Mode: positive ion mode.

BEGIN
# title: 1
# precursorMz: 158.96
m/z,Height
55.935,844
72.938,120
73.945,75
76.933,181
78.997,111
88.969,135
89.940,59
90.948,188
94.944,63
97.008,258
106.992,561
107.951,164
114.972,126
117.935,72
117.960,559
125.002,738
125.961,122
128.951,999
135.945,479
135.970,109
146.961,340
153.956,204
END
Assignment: Reads as inorganic or metal-containing ion. Confidence 0.80. RT = 4.4 min

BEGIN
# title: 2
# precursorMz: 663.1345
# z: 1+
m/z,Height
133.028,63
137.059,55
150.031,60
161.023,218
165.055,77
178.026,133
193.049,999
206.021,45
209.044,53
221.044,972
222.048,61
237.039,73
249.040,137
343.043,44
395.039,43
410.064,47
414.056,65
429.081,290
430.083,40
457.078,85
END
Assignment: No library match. Formula: undetermined. RT = 4.4 min

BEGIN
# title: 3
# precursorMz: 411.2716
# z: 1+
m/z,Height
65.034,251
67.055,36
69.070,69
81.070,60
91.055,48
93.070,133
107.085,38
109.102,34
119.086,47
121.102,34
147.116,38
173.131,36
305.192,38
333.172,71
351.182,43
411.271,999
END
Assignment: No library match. Formula: undetermined. By mass alone: 119.086 C9H11+, 109.102 C8H13+, 107.085 C8H11+, 93.070 C7H9+, 91.055 C7H7+, 81.070 C6H9+, 69.070 C5H9+, 67.055 C5H7+. RT = 4.4 min

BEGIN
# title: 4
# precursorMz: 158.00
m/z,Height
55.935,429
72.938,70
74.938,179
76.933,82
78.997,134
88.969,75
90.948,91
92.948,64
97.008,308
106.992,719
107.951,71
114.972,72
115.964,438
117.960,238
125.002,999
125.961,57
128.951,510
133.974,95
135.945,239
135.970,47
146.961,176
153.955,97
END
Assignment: Reads as inorganic or metal-containing ion. Confidence 0.80. RT = 4.4 min

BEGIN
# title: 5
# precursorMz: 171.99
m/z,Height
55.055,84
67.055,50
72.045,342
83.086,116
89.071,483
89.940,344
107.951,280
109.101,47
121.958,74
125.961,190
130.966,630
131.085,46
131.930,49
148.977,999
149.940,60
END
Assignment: Reads as inorganic or metal-containing ion. Confidence 0.80. RT = 4.5 min

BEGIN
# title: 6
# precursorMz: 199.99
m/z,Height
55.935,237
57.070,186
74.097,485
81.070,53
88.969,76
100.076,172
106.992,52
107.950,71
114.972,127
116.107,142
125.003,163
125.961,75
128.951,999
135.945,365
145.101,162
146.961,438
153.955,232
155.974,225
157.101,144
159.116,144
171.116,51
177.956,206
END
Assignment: Probably not a sample metabolite as such: iron adduct ion, FeC4H13O3Cl+. Confidence 0.94. RT = 4.5 min

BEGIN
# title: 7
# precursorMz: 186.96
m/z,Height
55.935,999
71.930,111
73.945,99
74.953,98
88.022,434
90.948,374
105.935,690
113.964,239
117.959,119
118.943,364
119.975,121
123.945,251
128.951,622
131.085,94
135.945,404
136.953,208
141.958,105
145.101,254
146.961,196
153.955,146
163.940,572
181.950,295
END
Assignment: Reads as inorganic or metal-containing ion. Confidence 0.80. RT = 4.5 min

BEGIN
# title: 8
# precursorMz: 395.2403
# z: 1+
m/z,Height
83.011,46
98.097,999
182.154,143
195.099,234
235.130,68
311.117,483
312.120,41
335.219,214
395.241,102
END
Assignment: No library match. Formula: undetermined. By mass alone: 98.097 C6H12N+. RT = 4.5 min

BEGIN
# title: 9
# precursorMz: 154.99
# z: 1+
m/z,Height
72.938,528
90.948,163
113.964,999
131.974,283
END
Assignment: Reads as inorganic or metal-containing ion. Confidence 0.80. RT = 4.5 min

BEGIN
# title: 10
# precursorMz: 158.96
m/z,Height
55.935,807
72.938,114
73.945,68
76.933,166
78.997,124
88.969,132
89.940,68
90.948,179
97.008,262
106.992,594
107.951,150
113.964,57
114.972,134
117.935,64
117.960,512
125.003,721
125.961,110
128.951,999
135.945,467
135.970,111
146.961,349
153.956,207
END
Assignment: Reads as inorganic or metal-containing ion. Confidence 0.80. RT = 4.5 min

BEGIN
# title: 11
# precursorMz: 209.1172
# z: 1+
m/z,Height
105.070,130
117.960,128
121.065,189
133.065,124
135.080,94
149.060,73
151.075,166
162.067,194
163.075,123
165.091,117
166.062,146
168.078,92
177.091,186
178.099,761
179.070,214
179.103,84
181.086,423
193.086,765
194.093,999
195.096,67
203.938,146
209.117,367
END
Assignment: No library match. Formula: undetermined. By mass alone: 121.065 C8H9O+, 105.070 C8H9+. RT = 4.5 min

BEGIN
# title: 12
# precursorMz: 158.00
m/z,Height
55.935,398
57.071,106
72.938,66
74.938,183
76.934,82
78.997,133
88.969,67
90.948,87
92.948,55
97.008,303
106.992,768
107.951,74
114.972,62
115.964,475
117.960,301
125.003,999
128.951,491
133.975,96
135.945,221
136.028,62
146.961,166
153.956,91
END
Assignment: Reads as inorganic or metal-containing ion. Confidence 0.80. RT = 4.5 min

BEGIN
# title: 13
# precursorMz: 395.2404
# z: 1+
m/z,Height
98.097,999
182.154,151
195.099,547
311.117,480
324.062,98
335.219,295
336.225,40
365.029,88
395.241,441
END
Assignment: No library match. Formula: undetermined. By mass alone: 98.097 C6H12N+. RT = 4.5 min

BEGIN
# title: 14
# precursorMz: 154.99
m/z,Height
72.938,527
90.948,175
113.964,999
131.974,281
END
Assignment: Reads as inorganic or metal-containing ion. Confidence 0.80. RT = 4.5 min

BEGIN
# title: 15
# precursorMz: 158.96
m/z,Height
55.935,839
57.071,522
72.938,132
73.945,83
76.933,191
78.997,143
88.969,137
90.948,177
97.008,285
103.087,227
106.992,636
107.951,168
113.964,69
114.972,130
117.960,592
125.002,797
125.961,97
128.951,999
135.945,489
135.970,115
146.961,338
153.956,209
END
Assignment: Probably not a sample metabolite as such: calcium adduct ion, CaC4H2NO2Na+. Confidence 0.69. RT = 4.5 min

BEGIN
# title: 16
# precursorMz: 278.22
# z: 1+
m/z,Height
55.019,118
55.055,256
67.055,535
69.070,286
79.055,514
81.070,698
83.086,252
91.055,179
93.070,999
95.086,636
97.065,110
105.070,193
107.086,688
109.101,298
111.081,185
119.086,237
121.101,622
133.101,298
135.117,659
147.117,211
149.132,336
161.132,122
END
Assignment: Tentative composition C18H29O2+. What was isolated is the M+1 isotope of that ion. Confidence 0.82. RT = 4.6 min

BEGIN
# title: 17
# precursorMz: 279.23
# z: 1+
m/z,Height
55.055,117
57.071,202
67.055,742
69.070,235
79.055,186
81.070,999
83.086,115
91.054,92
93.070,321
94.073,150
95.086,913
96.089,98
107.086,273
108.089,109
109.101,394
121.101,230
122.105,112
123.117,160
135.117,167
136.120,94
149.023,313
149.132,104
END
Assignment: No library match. Formula: undetermined. By mass alone: 149.132 C11H17+, 135.117 C10H15+, 123.117 C9H15+, 107.086 C8H11+, 83.086 C6H11+, 79.055 C6H7+, 69.070 C5H9+, 67.055 C5H7+, 57.071 C4H9+, 55.055 C4H7+. RT = 4.6 min

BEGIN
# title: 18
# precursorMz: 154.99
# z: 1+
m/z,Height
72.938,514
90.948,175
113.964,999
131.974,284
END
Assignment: Reads as inorganic or metal-containing ion. Confidence 0.80. RT = 4.6 min

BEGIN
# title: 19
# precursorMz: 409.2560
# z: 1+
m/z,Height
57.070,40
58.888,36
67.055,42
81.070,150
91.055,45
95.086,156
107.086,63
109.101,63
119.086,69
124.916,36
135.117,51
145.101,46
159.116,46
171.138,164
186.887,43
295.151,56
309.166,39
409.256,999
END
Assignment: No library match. Formula: undetermined. By mass alone: 159.116 C12H15+, 145.101 C11H13+, 135.117 C10H15+, 119.086 C9H11+, 109.101 C8H13+, 107.086 C8H11+, 95.086 C7H11+, 91.055 C7H7+, 81.070 C6H9+, 67.055 C5H7+, 57.070 C4H9+. RT = 4.6 min

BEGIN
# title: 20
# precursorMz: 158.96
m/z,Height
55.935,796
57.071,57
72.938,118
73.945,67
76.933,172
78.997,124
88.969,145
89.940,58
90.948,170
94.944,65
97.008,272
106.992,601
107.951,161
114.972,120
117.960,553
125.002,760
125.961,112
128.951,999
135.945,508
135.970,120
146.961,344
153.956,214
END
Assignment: Reads as inorganic or metal-containing ion. Confidence 0.80. RT = 4.6 min

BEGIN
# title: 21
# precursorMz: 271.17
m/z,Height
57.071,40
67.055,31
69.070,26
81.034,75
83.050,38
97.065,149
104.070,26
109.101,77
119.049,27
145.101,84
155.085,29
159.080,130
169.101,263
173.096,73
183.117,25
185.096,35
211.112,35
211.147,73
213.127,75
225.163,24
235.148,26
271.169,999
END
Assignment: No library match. Formula: undetermined. By mass alone: 169.101 C13H13+, 155.085 C12H11+, 145.101 C11H13+, 109.101 C8H13+, 97.065 C6H9O+, 83.050 C5H7O+, 81.034 C5H5O+, 69.070 C5H9+, 67.055 C5H7+, 57.071 C4H9+. RT = 4.6 min

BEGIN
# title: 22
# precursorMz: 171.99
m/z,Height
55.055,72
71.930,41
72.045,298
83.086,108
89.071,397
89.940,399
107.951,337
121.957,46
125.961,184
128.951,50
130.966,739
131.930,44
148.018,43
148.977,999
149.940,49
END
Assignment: Reads as inorganic or metal-containing ion. Confidence 0.80. RT = 4.6 min

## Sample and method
Organism: Euphorbiaceae
Instrument: Q-Exactive Plus
Preparation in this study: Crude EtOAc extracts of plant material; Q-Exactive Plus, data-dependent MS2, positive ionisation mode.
Material: plant crude extract
Method: Q-Exactive Plus, ddMS2, positive mode
Extract: ethyl acetate
Setting: New Caledonia
Title: New Caledonian Euphorbiaceae part1
MassIVE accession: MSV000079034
